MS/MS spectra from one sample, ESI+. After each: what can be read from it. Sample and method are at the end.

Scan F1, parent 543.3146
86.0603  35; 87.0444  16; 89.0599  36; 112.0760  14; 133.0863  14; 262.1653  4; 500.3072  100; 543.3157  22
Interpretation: Losses from the precursor: HNCO to 500.3072. Small ions: 133.0863 C6H13O3+, 112.0760 C6H10NO+, 89.0599 C4H9O2+, 87.0444 C4H7O2+, 86.0603 C4H8NO+. No confident formula. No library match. Retention 158 s.

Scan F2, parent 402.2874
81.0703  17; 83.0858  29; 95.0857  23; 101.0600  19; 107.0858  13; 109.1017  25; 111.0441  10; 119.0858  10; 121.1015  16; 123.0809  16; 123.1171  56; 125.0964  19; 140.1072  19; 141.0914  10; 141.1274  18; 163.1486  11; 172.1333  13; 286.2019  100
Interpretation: Small ions: 172.1333 C9H18NO2+, 163.1486 C12H19+, 141.1274 C9H17O+, 141.0914 C8H13O2+, 140.1072 C8H14NO+, 125.0964 C8H13O+, 123.1171 C9H15+, 121.1015 C9H13+, 119.0858 C9H11+, 111.0441 C6H7O2+, 109.1017 C8H13+, 107.0858 C8H11+, 101.0600 C5H9O2+, 95.0857 C7H11+, 83.0858 C6H11+, 81.0703 C6H9+. No confident formula. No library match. Retention 314 s.

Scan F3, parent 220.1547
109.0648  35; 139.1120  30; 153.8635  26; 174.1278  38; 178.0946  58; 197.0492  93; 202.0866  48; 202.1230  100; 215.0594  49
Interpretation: Tentative composition C10H22NO4+. Another ion of the same compound would help confirm this. Retention 123 s.

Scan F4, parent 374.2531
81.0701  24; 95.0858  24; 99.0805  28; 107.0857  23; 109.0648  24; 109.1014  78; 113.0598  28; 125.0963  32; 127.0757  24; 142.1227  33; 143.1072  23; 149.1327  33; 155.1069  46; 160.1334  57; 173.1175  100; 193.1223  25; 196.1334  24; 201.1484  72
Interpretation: Ranked ion formulas (unconfirmed): C19H36NO6+ 0.63. Under C19H36NO6+: main product ions: 201.1484 C11H21O3+, 196.1334 C11H18NO2+, 193.1223 C12H17O2+, 173.1175 C9H17O3+, 160.1334 C8H18NO2+, 155.1069 C9H15O2+, 149.1327 C11H17+, 143.1072 C8H15O2+, 127.0757 C7H11O2+, 125.0963 C8H13O+, 113.0598 C6H9O2+, 109.1014 C8H13+, 109.0648 C7H9O+, 107.0857 C8H11+, 99.0805 C6H11O+, 95.0858 C7H11+, 81.0701 C6H9+. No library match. Retention 261 s.

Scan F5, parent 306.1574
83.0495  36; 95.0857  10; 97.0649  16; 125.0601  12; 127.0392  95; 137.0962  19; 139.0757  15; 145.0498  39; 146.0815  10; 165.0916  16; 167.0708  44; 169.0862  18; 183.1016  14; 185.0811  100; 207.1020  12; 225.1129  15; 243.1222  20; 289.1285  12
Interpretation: Small ions: 146.0815 C6H12NO3+, 139.0757 C8H11O2+, 137.0962 C9H13O+, 127.0392 C6H7O3+, 125.0601 C7H9O2+, 97.0649 C6H9O+, 95.0857 C7H11+, 83.0495 C5H7O+. Ranked ion formulas (unconfirmed): C12H25N3O4P+ 0.22. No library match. Retention 66 s.

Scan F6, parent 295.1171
85.0285  2 "C4H5O2+"; 87.0443  2 "C4H7O2+"; 93.0703  1 "C7H9+"; 97.0284  2 "C5H5O2+"; 99.0442  1 "C5H7O2+"; 107.0856  1 "C8H11+"; 109.0649  2 "C7H9O+"; 111.0054  3 "C3H4NaO3+"; 115.0391  2 "C5H7O3+"; 123.0807  1; 125.0599  2 "C7H9O2+"; 133.0497  1 "C5H9O4+"; 163.1122  1 "C11H15O+"; 207.0995  15 "C10H16NaO3+"; 209.1177  4 "C12H17O3+"; 249.1105  5 "C12H18NaO4+"; 277.1045  2 "C13H18NaO5+"; 295.1161  100 "C13H20NaO6+ precursor"
Interpretation: Tentative composition C13H20NaO6+. Another ion of the same compound would help confirm this. Estimated probability 0.89. Retention 153 s.

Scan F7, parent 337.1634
95.0857  8 "C7H11+"; 107.0858  11 "C8H11+"; 109.0649  16 "C7H9O+"; 111.0056  8 "C3H4NaO3+"; 111.0442  10 "C6H7O2+"; 119.0857  9 "C9H11+"; 121.1015  8 "C9H13+"; 123.0804  16; 125.0963  9 "C8H13O+"; 135.0805  12 "C9H11O+"; 149.0961  7 "C10H13O+"; 231.1371  9; 249.1466  36 "C13H22NaO3+"; 275.1616  8 "C15H24NaO3+"; 291.1573  13 "C15H24NaO4+"; 319.1526  15 "C16H24NaO5+"; 319.1906  9; 337.1623  100 "C16H26NaO6+ precursor"
Interpretation: C16H26NaO6+; most likely C16H26O6 as [M+Na]+. No structure assigned. Another ion of the same compound would help confirm this. Estimated probability 0.74. Retention 204 s.

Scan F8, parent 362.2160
81.0701  14 "C6H9+"; 85.0649  27 "C5H9O+"; 91.0544  14 "C7H7+"; 95.0857  17 "C7H11+"; 97.0649  63 "C6H9O+"; 99.0443  100 "C5H7O2+"; 101.0599  30 "C5H9O2+"; 107.0856  12 "C8H11+"; 109.1014  12 "C8H13+"; 111.0805  18 "C7H11O+"; 113.0596  19 "C6H9O2+"; 115.0754  24 "C6H11O2+"; 123.0805  27; 133.0647  14 "C9H9O+"; 141.0911  13 "C8H13O2+"; 157.0856  17 "C8H13O3+"; 227.2209  18; 300.2901  39
Interpretation: C17H32NO7+; most likely C17H28O7 as [M+NH4]+. No structure assigned. Estimated probability 0.80. Retention 290 s.

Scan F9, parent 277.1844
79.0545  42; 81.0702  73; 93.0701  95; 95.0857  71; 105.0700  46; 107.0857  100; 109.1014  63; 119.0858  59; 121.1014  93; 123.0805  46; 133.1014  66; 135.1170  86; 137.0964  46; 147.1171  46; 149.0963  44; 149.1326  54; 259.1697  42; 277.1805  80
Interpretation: Ranked ion formulas (unconfirmed): C14H29O3S+ 0.15. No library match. Retention 266 s.

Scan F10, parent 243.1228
79.0546  12 "C6H7+"; 81.0702  21 "C6H9+"; 95.0857  65 "C7H11+"; 97.0650  63 "C6H9O+"; 105.0701  20 "C8H9+"; 109.0650  9 "C7H9O+"; 109.1014  26 "C8H13+"; 119.0858  9 "C9H11+"; 123.0806  100; 137.0964  27 "C9H13O+"; 141.0913  10 "C8H13O2+"; 147.0806  12 "C10H11O+"; 151.0757  29 "C9H11O2+"; 155.1069  16 "C9H15O2+"; 165.0915  18 "C10H13O2+"; 183.1021  11 "C10H15O3+"; 187.0968  10 "C9H15O4+"; 243.1228  18 "C12H19O5+ precursor"
Interpretation: The ion is C12H19O5+. This scan alone may not settle the call. Estimated probability 0.93. Retention 141 s.

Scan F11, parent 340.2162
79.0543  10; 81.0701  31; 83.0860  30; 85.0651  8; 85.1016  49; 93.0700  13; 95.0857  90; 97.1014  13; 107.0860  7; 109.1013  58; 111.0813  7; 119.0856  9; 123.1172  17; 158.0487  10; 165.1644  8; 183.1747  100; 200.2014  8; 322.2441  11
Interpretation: Small ions: 165.1644 C12H21+, 123.1172 C9H15+, 119.0856 C9H11+, 109.1013 C8H13+, 107.0860 C8H11+, 97.1014 C7H13+, 95.0857 C7H11+, 93.0700 C7H9+, 85.1016 C6H13+, 85.0651 C5H9O+, 83.0860 C6H11+, 81.0701 C6H9+, 79.0543 C6H7+. Ranked ion formulas (unconfirmed): C15H34NO5S+ 0.14. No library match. Retention 318 s.

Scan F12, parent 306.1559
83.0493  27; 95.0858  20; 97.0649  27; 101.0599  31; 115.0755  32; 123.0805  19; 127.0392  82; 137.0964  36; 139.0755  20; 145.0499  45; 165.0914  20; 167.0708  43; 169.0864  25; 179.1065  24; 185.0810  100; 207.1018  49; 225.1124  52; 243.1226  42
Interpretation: Small ions: 169.0864 C9H13O3+, 145.0499 C6H9O4+, 137.0964 C9H13O+, 127.0392 C6H7O3+, 115.0755 C6H11O2+, 101.0599 C5H9O2+, 97.0649 C6H9O+, 95.0858 C7H11+, 83.0493 C5H7O+. No confident formula. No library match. Retention 113 s.

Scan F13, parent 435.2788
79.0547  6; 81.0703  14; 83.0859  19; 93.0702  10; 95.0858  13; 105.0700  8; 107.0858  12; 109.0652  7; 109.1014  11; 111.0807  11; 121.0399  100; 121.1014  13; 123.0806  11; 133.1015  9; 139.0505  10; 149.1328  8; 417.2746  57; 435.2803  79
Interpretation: Small ions: 149.1328 C11H17+, 139.0505 C6H7N2O2+, 133.1015 C10H13+, 121.1014 C9H13+, 111.0807 C7H11O+, 109.1014 C8H13+, 109.0652 C7H9O+, 107.0858 C8H11+, 105.0700 C8H9+, 95.0858 C7H11+, 93.0702 C7H9+, 83.0859 C6H11+, 81.0703 C6H9+, 79.0547 C6H7+. No confident formula. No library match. Retention 316 s.

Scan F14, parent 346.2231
79.0546  13 "C6H7+"; 81.0702  8 "C6H9+"; 93.0702  8 "C7H9+"; 95.0494  12 "C6H7O+"; 95.0857  11 "C7H11+"; 97.0650  67 "C6H9O+"; 99.0443  58 "C5H7O2+"; 101.0599  28 "C5H9O2+"; 109.1012  6 "C8H13+"; 111.0806  25 "C7H11O+"; 113.0599  89 "C6H9O2+"; 115.0756  9 "C6H11O2+"; 119.0856  9 "C9H11+"; 123.0806  15; 157.0869  6 "C8H13O3+"; 226.2171  31 "C14H28NO+"; 227.2204  100; 295.1909  7
Interpretation: The ion is C17H32NO6+. Estimated probability 0.97. Retention 273 s.

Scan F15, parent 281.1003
99.0442  2 "C5H7O2+"; 107.0858  2 "C8H11+"; 109.0650  5 "C7H9O+"; 111.0443  3 "C6H7O2+"; 111.0805  3 "C7H11O+"; 119.0857  3 "C9H11+"; 123.0806  4; 135.0807  2 "C9H11O+"; 137.0599  4 "C8H9O2+"; 137.0960  2 "C9H13O+"; 139.0503  5; 175.1122  3; 193.0839  14 "C9H14NaO3+"; 193.1215  2; 221.0792  5 "C10H14NaO4+"; 235.1333  3; 263.1279  3; 281.1004  100 "C12H18NaO6+ precursor"
Interpretation: Tentative composition C12H18NaO6+. Estimated probability 0.79. Retention 184 s.

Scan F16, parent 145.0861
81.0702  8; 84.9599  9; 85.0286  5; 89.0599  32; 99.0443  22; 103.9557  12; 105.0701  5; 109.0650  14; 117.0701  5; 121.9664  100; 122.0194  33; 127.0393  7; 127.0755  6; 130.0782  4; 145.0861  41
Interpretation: The ion is C7H13O3+. Retention 77 s.

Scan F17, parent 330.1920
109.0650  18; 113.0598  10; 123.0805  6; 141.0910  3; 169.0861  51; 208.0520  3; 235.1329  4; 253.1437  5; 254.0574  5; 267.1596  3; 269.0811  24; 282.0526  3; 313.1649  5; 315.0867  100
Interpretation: C16H28NO6+; most likely C16H24O6 as [M+NH4]+. No structure assigned. Some main peaks are unassigned, so the spectrum may be mixed. Retention 218 s.

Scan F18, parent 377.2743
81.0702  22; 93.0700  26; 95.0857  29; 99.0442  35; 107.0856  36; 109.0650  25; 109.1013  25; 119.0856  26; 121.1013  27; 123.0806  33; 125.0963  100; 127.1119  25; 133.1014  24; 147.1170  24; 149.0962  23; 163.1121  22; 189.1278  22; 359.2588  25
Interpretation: Small ions: 163.1121 C11H15O+, 149.0962 C10H13O+, 147.1170 C11H15+, 133.1014 C10H13+, 127.1119 C8H15O+, 125.0963 C8H13O+, 121.1013 C9H13+, 119.0856 C9H11+, 109.1013 C8H13+, 109.0650 C7H9O+, 107.0856 C8H11+, 99.0442 C5H7O2+, 95.0857 C7H11+, 93.0700 C7H9+, 81.0702 C6H9+. No confident formula. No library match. Retention 243 s.

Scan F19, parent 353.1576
109.0650  2; 111.0054  7 "C3H4NaO3+"; 121.0398  2; 167.0685  4 "C7H12NaO3+"; 169.0479  2; 177.1251  4 "C10H18NaO+"; 191.0679  5 "C9H12NaO3+"; 209.0788  39 "C9H14NaO4+"; 229.1210  2; 247.1311  12 "C13H20NaO3+"; 265.1414  60 "C13H22NaO4+"; 307.1517  3 "C15H24NaO5+"; 335.1490  6; 353.1579  100 "C16H26NaO7+ precursor"
Interpretation: C16H26NaO7+; most likely C16H26O7 as [M+Na]+. No structure assigned. Estimated probability 0.81. Retention 156 s.

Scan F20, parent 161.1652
84.9599  8; 101.0085  3; 103.0241  5; 116.1072  100 "C6H14NO+"; 119.0190  7; 133.0167  15; 133.0346  24; 143.0192  7; 151.0274  4; 151.0455  6; 161.1651  40 "C8H21N2O+ precursor"
Interpretation: C8H21N2O+; most likely C8H20N2O as [M+H]+. No structure assigned. Estimated probability 0.79. Retention 22 s.
Ranked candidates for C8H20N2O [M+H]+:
2-[2-(dimethylamino)ethoxy]-N,N-dimethylethanamine, CN(C)CCOCCN(C)C, p=0.17
something else, p=0.83

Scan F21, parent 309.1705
95.0493  15 "C6H7O+"; 105.0702  14 "C8H9+"; 109.0650  16 "C7H9O+"; 111.0442  29 "C6H7O2+"; 119.0857  19 "C9H11+"; 131.0856  14 "C10H11+"; 145.1014  21 "C11H13+"; 147.0806  49 "C10H11O+"; 155.0707  19 "C8H11O3+"; 159.0807  25 "C11H11O+"; 159.1170  36 "C12H15+"; 175.0756  92 "C11H11O2+"; 187.1120  41 "C13H15O+"; 201.1278  14 "C14H17O+"; 211.1118  16 "C15H15O+"; 229.1231  19 "C15H17O2+"; 247.1326  17 "C15H19O3+"; 309.1701  100 "C17H25O5+ precursor"
Interpretation: C17H25O5+; most likely C17H24O5 as [M+H]+. No structure assigned. Estimated probability 0.81. Retention 155 s.

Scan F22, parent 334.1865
79.0545  20 "C6H7+"; 81.0702  17 "C6H9+"; 93.0699  15 "C7H9+"; 95.0856  32 "C7H11+"; 97.0650  100 "C6H9O+"; 99.0440  20 "C5H7O2+"; 101.0598  29 "C5H9O2+"; 109.0650  37 "C7H9O+"; 111.0442  22 "C6H7O2+"; 111.0806  26 "C7H11O+"; 113.0600  54 "C6H9O2+"; 115.0754  16 "C6H11O2+"; 121.0645  16 "C8H9O+"; 123.0804  20; 131.0704  29 "C6H11O3+"; 149.0598  14 "C9H9O2+"; 169.0858  17 "C9H13O3+"; 316.2642  12
Interpretation: C15H28NO7+; most likely C15H24O7 as [M+NH4]+. No structure assigned. Estimated probability 0.87. Retention 230 s.
Ranked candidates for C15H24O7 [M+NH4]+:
CC1(C)OCC(C2OC(C)(C)OC2C2OC(C)(C)OC2=O)O1, p=0.11
something else, p=0.89

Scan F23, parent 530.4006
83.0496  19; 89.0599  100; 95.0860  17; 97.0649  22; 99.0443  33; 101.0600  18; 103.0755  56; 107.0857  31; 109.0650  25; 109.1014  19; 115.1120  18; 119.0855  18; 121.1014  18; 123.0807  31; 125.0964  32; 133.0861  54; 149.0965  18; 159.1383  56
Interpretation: Small ions: 159.1383 C9H19O2+, 149.0965 C10H13O+, 133.0861 C6H13O3+, 125.0964 C8H13O+, 121.1014 C9H13+, 119.0855 C9H11+, 115.1120 C7H15O+, 109.1014 C8H13+, 109.0650 C7H9O+, 107.0857 C8H11+, 103.0755 C5H11O2+, 101.0600 C5H9O2+, 99.0443 C5H7O2+, 97.0649 C6H9O+, 95.0860 C7H11+, 89.0599 C4H9O2+, 83.0496 C5H7O+. No confident formula. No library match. Retention 273 s.

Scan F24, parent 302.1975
81.0702  3; 95.0857  9 "C7H11+"; 97.0650  40 "C6H9O+"; 99.0443  100 "C5H7O2+"; 99.0807  9 "C6H11O+"; 101.0600  6 "C5H9O2+"; 107.0855  4; 109.0650  5 "C7H9O+"; 109.1015  4; 113.0598  17 "C6H9O2+"; 115.0755  9 "C6H11O2+"; 121.1014  3; 123.0807  6; 125.0963  3; 127.0755  14 "C7H11O2+"; 157.0863  20 "C8H13O3+"; 302.1986  5 "C15H28NO5+ precursor"
Interpretation: C15H28NO5+; most likely C15H24O5 as [M+NH4]+. No structure assigned. Estimated probability 0.87. Retention 245 s.

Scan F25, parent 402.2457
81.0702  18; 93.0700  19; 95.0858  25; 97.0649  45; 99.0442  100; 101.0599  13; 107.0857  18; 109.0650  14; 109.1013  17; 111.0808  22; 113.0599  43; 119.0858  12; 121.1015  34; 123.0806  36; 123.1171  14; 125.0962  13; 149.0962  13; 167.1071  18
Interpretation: Small ions: 167.1071 C10H15O2+, 149.0962 C10H13O+, 125.0962 C8H13O+, 123.1171 C9H15+, 121.1015 C9H13+, 119.0858 C9H11+, 113.0599 C6H9O2+, 111.0808 C7H11O+, 109.1013 C8H13+, 109.0650 C7H9O+, 107.0857 C8H11+, 101.0599 C5H9O2+, 99.0442 C5H7O2+, 97.0649 C6H9O+, 95.0858 C7H11+, 93.0700 C7H9+, 81.0702 C6H9+. No confident formula. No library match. Retention 284 s.

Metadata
Source given for the study: Homo sapiens
Mass spectrometer: Q Exactive
Extract: ethanol
Material: surface swab
Setting: house
Title: Homechem LCMS data
Tags: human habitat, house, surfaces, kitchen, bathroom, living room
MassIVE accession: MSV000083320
